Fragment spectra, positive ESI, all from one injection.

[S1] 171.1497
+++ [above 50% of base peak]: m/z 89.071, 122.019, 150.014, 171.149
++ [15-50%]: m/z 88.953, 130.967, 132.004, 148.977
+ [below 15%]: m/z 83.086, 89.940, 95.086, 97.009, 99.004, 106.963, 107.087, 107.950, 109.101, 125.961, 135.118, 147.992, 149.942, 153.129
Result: Ion formula probably C9H19N2O+. This spectrum alone may not be enough to confirm it. Some main peaks are unassigned, so the spectrum may be mixed. It comes off at 3.1 min.

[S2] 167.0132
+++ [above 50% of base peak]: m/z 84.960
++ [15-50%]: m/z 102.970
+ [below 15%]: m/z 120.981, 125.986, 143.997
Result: Reads as inorganic or metal-containing ion. It comes off at 3.3 min.

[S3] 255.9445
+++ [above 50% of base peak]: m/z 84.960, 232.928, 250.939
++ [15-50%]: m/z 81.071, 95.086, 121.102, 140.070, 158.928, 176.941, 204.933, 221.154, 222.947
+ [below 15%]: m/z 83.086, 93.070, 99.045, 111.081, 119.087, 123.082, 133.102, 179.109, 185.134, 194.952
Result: Reads as inorganic or metal-containing ion. It comes off at 3.3 min.

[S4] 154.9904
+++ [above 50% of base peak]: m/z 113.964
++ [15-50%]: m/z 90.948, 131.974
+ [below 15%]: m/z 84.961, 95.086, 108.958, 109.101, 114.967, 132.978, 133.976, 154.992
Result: Reads as inorganic or metal-containing ion. It comes off at 3.2 min.

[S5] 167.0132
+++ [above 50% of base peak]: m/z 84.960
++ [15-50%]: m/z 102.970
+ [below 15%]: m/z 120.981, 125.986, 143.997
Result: Reads as inorganic or metal-containing ion. It comes off at 3.1 min.

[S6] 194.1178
+++ [above 50% of base peak]: m/z 135.044 [C8H7O2+], 194.118 [precursor]
++ [15-50%]: m/z 178.050
+ [below 15%]: m/z 81.070, 93.070, 107.049 [C7H7O+], 107.085, 109.959, 113.964, 119.086 [C9H11+], 126.972, 131.974, 135.080, 135.117, 136.047, 137.060, 149.962, 150.055 [C8H8NO2+], 159.117, 166.050, 172.977, 177.127
Result: Likely formula C11H15NO2 ([M+H]+, ion C11H16NO2+). It comes off at 3.2 min.

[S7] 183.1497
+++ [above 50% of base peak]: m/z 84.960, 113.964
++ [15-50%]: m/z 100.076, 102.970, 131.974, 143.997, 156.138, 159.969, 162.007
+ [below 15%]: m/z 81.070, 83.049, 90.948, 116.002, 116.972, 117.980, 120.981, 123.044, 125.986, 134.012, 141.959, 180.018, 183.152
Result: Composition C10H19N2O+; not identified further. A better scan would help confirm this. Some main peaks are unassigned, so the spectrum may be mixed. It comes off at 3.1 min.

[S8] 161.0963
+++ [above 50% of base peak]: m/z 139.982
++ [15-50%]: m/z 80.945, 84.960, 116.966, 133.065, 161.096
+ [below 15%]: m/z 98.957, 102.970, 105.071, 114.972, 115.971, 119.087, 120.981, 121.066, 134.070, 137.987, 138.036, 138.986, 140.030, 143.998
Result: Ion formula probably C11H13O+. May be an in-source fragment. Some main peaks are unassigned, so the spectrum may be mixed. It comes off at 3.0 min.

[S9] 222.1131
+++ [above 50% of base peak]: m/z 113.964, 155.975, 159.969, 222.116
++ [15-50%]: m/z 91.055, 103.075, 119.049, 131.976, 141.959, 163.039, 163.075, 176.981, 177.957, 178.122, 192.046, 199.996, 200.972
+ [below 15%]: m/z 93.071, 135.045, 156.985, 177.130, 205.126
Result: Mass differences fit CO2 to 178.122, C3H9N to 163.039, C5H7NO3 to 93.071. By mass alone: 103.075 C5H11O2+. It comes off at 3.1 min.

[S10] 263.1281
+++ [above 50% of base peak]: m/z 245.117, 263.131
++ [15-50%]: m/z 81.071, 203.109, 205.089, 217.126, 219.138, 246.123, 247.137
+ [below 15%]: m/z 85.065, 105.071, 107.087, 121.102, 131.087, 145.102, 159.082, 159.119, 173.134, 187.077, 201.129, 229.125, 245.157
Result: Mass differences fit H2O to 245.117, CO2 to 219.138. It comes off at 3.3 min.

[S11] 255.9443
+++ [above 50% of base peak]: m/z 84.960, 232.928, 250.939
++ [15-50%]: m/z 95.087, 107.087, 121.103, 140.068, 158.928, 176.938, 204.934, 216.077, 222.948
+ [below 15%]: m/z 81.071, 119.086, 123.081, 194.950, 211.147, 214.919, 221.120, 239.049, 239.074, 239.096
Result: Reads as inorganic or metal-containing ion. It comes off at 3.1 min.

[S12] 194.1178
+++ [above 50% of base peak]: m/z 135.044 [C8H7O2+], 194.117 [precursor]
+ [below 15%]: m/z 93.070, 95.049, 107.049 [C7H7O+], 107.085, 109.959, 113.964, 121.101, 125.964, 131.951, 131.974, 135.117, 136.047, 137.096, 149.961, 150.055 [C8H8NO2+], 166.049, 172.977, 177.055, 178.050
Result: Likely formula C11H15NO2 ([M+H]+, ion C11H16NO2+). It comes off at 3.1 min.

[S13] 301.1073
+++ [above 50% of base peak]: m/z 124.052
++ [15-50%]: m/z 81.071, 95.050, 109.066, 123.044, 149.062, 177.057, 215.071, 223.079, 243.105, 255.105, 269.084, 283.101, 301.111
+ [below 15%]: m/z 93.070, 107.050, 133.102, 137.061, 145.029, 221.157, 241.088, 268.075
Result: Composition C17H17O5+; not identified further. A better scan would help confirm this. It comes off at 3.3 min.

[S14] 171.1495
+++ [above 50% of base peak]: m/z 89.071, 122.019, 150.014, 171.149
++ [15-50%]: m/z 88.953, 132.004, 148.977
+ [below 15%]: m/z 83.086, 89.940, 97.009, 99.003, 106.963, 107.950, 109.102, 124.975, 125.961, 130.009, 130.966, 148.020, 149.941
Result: Ion formula probably C9H19N2O+. This spectrum alone may not be enough to confirm it. Some main peaks are unassigned, so the spectrum may be mixed. It comes off at 3.2 min.

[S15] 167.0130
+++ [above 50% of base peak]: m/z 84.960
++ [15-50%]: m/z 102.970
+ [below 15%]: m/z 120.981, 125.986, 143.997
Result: Reads as inorganic or metal-containing ion. It comes off at 3.2 min.

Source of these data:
Organism: Zea mays with Bacillus subtilis
Instrument: Q-Exactive
Preparation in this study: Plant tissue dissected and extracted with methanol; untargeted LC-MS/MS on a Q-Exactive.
Extract: methanol
Treatment: Bacillus subtilis inoculation
Material: corn plant tissue
Dataset: Corn-Bacillus Interaction V
